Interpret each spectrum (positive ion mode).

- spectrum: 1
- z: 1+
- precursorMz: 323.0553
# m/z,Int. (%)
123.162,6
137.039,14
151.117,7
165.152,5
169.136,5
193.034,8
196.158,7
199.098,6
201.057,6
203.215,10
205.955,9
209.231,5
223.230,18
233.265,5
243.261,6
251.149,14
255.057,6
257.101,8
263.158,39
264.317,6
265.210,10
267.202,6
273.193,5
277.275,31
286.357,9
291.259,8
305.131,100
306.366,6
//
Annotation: Best ion formula, uncertain: C16H13ClN2NaO2+. Another ion of the same compound would help confirm this. Much of the strong signal is not assigned to this ion. Elutes at 3.3 min.

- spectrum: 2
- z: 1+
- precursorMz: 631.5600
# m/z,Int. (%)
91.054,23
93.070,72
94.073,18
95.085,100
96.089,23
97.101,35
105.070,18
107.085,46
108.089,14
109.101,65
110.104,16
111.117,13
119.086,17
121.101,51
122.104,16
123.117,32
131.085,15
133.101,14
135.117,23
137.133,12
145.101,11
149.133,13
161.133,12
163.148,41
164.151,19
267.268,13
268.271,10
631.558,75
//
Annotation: Fragments with one fitting formula: 163.148 C12H19+, 161.133 C12H17+, 149.133 C11H17+, 145.101 C11H13+, 137.133 C10H17+, 135.117 C10H15+, 133.101 C10H13+, 131.085 C10H11+, 123.117 C9H15+, 121.101 C9H13+, 119.086 C9H11+, 111.117 C8H15+, 109.101 C8H13+, 107.085 C8H11+, 105.070 C8H9+, 97.101 C7H13+, 95.085 C7H11+, 93.070 C7H9+, 91.054 C7H7+. Candidate ion formulas, none certain: C36H75N2O6+ 0.24. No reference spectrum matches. Elutes at 17.8 min.

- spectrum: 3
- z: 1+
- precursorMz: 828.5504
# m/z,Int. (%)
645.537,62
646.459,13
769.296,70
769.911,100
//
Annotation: Ion formula C46H80NNaO8P+; adduct and structure open. A better scan would help confirm this. Much of the strong signal is not assigned to this ion. Elutes at 18.1 min.

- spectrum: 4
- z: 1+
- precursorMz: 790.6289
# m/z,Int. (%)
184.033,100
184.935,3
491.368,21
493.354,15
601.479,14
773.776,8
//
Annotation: Best ion formula, uncertain: C44H89NO8P+. Elutes at 23.1 min.

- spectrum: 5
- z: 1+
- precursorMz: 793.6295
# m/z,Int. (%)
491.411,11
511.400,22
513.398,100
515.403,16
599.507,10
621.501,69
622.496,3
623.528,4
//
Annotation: Ion formula C49H86NaO6+; adduct and structure open. A better scan would help confirm this. Elutes at 25.5 min.

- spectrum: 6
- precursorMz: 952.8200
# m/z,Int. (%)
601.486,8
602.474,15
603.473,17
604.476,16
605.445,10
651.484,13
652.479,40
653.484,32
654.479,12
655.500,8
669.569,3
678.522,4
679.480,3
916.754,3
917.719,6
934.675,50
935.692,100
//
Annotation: Best ion formula, uncertain: C61H108NO6+. The selected precursor is its M+2 isotope peak. Elutes at 27.5 min.

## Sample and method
Organism: Homo sapiens
Instrument: LTQ Velos ETD
Study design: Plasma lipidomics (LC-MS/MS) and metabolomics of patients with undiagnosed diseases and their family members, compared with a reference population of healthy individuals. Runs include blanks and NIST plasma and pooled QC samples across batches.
Material: blood plasma
Clinical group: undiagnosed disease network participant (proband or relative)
Method: LC-MS/MS lipidomics, positive mode
Project: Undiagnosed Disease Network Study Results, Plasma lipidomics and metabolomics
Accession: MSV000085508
